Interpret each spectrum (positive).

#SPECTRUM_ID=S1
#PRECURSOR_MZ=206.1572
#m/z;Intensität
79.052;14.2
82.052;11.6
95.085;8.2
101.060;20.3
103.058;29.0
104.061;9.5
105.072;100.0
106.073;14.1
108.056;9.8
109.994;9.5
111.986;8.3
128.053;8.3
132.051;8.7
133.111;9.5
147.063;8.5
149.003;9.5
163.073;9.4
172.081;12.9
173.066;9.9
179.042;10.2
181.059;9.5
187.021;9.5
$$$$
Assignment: Formula candidates: C10H24NOS+, score 0.08. RT 386 s.

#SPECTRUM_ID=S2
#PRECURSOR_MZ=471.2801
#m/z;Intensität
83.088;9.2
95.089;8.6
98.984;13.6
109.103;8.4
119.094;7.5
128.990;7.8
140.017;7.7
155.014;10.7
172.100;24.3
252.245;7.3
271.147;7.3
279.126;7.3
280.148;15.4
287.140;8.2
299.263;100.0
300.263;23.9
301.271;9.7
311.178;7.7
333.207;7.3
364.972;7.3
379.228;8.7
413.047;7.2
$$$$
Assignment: By mass alone: 109.103 C8H13+. RT 390 s.

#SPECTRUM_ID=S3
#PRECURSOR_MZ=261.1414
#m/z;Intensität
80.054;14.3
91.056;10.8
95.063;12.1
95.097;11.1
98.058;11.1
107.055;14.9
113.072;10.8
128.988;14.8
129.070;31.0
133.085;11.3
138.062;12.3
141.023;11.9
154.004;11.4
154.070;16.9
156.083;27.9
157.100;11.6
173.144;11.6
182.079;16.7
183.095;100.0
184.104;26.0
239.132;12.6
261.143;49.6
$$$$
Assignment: Precursor loses C6H6 to 183.095. By mass alone: 113.072 C5H9N2O+. RT 373 s.

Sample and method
Source given for the study: environmental samples
Acquired on: maXis
Preparation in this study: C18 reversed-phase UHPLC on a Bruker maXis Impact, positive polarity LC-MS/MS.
Sample metadata: setting: cave; material: bacterial isolate
Project: Cave Bacteria Metabolic Profiling
